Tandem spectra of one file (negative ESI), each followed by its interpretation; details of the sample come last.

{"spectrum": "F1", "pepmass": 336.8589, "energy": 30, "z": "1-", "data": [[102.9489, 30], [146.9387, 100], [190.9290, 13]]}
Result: Likely inorganic or metal-containing ion. Observed at 29 s.

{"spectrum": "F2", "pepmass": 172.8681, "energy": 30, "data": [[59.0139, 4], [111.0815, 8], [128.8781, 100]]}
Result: Likely inorganic or metal-containing ion. Observed at 29 s.

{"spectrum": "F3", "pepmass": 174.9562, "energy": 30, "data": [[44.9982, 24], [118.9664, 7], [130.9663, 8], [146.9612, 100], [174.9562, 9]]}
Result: Likely inorganic or metal-containing ion. Observed at 29 s.

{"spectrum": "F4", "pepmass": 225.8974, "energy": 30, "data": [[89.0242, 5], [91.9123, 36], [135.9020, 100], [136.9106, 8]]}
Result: Likely inorganic or metal-containing ion. Observed at 29 s.

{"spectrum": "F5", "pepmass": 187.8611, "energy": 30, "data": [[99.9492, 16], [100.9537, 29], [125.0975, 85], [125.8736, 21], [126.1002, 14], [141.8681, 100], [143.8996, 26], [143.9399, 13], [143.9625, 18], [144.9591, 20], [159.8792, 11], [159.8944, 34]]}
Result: Likely inorganic or metal-containing ion. The spectrum may be mixed. Observed at 29 s.

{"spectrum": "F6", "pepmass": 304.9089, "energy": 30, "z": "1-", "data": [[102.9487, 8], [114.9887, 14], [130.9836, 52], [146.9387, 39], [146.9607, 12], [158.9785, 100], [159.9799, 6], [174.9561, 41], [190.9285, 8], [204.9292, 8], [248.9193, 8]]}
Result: Likely inorganic or metal-containing ion. Observed at 29 s.

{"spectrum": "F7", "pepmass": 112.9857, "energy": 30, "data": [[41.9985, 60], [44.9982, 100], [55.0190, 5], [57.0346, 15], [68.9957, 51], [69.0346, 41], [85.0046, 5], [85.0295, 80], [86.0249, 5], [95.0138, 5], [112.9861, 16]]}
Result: Composition C2F3O2-; not identified further. Much of the strong signal is not assigned to this ion. The spectrum may be mixed. Observed at 29 s.

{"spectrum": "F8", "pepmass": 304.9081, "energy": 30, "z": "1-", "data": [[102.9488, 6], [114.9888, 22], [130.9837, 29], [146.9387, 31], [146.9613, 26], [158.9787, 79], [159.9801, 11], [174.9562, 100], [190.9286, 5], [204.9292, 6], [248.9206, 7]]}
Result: Likely inorganic or metal-containing ion. Observed at 30 s.

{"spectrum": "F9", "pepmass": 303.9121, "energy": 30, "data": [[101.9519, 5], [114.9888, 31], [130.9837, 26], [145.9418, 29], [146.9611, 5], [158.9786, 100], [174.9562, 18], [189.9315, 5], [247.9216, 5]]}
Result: Likely inorganic or metal-containing ion. Observed at 30 s.

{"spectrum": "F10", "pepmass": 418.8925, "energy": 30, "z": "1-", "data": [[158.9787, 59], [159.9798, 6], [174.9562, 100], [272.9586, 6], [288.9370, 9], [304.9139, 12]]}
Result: Likely inorganic or metal-containing ion. Observed at 30 s.

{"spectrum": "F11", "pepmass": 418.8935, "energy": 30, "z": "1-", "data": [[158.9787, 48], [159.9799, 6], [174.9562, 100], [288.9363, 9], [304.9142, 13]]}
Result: Likely inorganic or metal-containing ion. Observed at 30 s.

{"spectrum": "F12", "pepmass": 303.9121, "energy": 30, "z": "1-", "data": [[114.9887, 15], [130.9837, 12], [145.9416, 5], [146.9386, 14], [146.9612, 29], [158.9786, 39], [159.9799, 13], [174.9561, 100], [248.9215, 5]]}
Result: Likely inorganic or metal-containing ion. Observed at 31 s.

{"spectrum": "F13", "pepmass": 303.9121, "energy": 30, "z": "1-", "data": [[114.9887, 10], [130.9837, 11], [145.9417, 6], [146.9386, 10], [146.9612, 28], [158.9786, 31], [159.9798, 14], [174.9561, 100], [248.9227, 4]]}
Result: Likely inorganic or metal-containing ion. Observed at 31 s.

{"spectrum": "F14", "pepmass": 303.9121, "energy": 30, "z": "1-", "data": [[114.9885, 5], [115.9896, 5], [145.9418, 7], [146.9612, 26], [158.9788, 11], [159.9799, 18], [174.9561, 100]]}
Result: Likely inorganic or metal-containing ion. Observed at 32 s.

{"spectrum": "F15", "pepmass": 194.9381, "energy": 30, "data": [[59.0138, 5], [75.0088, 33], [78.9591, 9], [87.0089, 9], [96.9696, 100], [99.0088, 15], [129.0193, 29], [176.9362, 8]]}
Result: Likely salt cluster ion: H4O8SP-. The spectrum may be mixed. Observed at 41 s.

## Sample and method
Organism or sample type: Lacticaseibacillus casei
MS platform: Thermo Orbitrap Exploris 120
Dose: 1.5 mM
Genotype: evolved strain
Method: negative ion mode, reversed phase
Treatment: hydrogen peroxide oxidative stress
Medium: MRS
Time: 2 hours
Material: bacterial cells
Study: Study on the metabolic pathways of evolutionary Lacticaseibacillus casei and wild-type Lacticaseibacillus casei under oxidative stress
